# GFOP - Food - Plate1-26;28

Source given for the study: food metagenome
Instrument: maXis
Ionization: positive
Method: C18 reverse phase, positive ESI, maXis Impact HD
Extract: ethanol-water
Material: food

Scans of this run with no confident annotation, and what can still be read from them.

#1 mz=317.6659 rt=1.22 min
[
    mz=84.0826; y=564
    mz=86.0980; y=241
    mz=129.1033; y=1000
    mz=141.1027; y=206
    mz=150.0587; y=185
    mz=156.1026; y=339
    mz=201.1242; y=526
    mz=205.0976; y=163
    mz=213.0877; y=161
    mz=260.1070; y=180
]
No annotation.

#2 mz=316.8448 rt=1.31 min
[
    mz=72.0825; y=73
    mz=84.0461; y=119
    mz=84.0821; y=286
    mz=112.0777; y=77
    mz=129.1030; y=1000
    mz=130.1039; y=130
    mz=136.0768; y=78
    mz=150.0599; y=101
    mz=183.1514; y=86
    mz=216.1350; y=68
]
Fragments with one fitting formula: 84.0821 C5H10N+.

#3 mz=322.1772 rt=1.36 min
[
    mz=72.0829; y=81
    mz=110.0700; y=67
    mz=120.0812; y=1000; label=C8H10N+
    mz=121.0848; y=77
    mz=129.1035; y=40
    mz=213.1226; y=107
    mz=219.1481; y=73
    mz=223.1093; y=106; label=C11H15N2O3+ loss of C5H9NO
]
Ion C16H24N3O4+, likely [M+H]+ of C16H23N3O4; structure open.
Possible structures for C16H23N3O4 [M+H]+ (probability): Val-Phe-Gly, CC(C)C(N)C(=O)NC(Cc1ccccc1)C(=O)NCC(=O)O (10%) | something else (90%)

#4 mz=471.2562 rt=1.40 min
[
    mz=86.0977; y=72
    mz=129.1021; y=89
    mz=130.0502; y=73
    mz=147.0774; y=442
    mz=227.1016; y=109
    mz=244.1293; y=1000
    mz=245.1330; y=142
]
Fragments with one fitting formula: 130.0502 C5H8NO3+, 86.0977 C5H12N+.

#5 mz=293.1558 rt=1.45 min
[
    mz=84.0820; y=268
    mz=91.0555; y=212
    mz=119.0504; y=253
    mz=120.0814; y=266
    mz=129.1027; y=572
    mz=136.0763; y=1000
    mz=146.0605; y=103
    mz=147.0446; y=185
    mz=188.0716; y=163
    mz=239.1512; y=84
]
Fragments with one fitting formula: 91.0555 C7H7+, 84.0820 C5H10N+.

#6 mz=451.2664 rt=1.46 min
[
    mz=112.0872; y=218; label=C5H10N3+
    mz=136.0762; y=248; label=C8H10NO+
    mz=157.1092; y=106; label=C6H13N4O+
    mz=233.1278; y=108
    mz=275.1509; y=435; label=C14H19N4O2+
    mz=320.1717; y=106; label=C15H22N5O3+
    mz=321.1561; y=230; label=C15H21N4O4+
    mz=338.1831; y=659; label=C15H24N5O4+
    mz=434.2395; y=202; label=C21H32N5O5+ loss of NH3
    mz=451.2657; y=1000; label=precursor
]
[M+H]+ of C21H34N6O5; a weak lead is Arg-Tyr-Ile, CCC(C)C(NC(=O)C(Cc1ccc(O)cc1)NC(=O)C(N)CCCN=C(N)N)C(=O)O or something close to it. Likely class: Polypeptides.

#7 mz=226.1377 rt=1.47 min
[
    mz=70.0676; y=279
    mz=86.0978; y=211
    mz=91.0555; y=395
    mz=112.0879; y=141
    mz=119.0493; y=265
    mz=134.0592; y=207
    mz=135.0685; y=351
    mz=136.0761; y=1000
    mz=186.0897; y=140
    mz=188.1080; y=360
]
Fragments with one fitting formula: 91.0555 C7H7+, 86.0978 C5H12N+.

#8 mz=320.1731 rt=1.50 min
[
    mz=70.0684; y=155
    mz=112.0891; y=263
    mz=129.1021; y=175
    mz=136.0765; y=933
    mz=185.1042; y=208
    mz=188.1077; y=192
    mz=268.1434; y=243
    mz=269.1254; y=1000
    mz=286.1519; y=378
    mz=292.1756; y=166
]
Not annotated.

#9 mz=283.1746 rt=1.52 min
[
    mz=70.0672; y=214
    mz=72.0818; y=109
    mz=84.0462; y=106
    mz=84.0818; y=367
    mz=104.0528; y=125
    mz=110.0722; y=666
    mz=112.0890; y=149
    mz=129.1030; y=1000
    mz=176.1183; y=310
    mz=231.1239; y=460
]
Fragments with one fitting formula: 84.0818 C5H10N+, 72.0818 C4H10N+.

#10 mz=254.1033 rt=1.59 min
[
    mz=91.0552; y=133; label=C7H7+
    mz=119.0503; y=209; label=C8H7O+
    mz=123.0444; y=111; label=C7H7O2+
    mz=136.0761; y=1000; label=C8H10NO+
    mz=137.0794; y=77
    mz=147.0466; y=50
    mz=165.0540; y=59
]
Tentatively N-Lactoyl-tyrosine (N-Lac-Tyr), CC(O)C(=O)NC(Cc1ccc(O)cc1)C(=O)O (C12H15NO5, [M+H]+). Likely class: Carboxylic acids and derivatives.
Possible structures for C12H15NO5 [M+H]+ (probability): N-Lactoyl-tyrosine (N-Lac-Tyr), CC(O)C(=O)NC(Cc1ccc(O)cc1)C(=O)O (67%) | something else (33%)

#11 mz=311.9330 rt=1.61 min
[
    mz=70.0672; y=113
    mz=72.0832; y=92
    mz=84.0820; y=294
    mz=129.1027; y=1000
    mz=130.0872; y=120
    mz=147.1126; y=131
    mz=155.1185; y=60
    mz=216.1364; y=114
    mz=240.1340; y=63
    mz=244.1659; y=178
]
Fragments with one fitting formula: 84.0820 C5H10N+.

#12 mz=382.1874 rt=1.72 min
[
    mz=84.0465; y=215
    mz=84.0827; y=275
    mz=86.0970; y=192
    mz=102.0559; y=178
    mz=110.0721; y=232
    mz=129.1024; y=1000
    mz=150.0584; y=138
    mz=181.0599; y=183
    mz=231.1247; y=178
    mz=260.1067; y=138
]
Fragments with one fitting formula: 102.0559 C4H8NO2+, 86.0970 C5H12N+.

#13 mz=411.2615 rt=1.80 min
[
    mz=70.0667; y=68
    mz=116.0720; y=198; label=C5H10NO2+
    mz=129.1025; y=67
    mz=171.1512; y=104
    mz=213.1239; y=1000; label=C10H17N2O3+
    mz=214.1270; y=123
]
[M+H]+ of C20H34N4O5; a weak lead is CC(C)C(N)C(=O)NC(C(=O)N1CCCC1C(=O)N1CCCC1C(=O)O)C(C)C or something close to it. Likely class: Polypeptides.
Possible structures for C20H34N4O5 [M+H]+ (probability): CC(C)C(N)C(=O)NC(C(=O)N1CCCC1C(=O)N1CCCC1C(=O)O)C(C)C (63%) | something else (37%)

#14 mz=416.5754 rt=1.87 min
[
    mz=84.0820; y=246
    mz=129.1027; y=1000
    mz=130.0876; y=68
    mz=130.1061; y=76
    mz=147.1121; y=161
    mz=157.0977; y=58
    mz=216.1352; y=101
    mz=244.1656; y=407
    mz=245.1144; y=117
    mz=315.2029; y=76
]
Fragments with one fitting formula: 130.0876 C6H12NO2+, 84.0820 C5H10N+.

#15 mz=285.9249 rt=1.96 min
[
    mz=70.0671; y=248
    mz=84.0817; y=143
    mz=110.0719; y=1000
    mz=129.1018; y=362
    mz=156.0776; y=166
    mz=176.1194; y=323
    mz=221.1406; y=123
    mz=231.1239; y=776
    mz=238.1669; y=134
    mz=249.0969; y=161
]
Fragments with one fitting formula: 84.0817 C5H10N+.
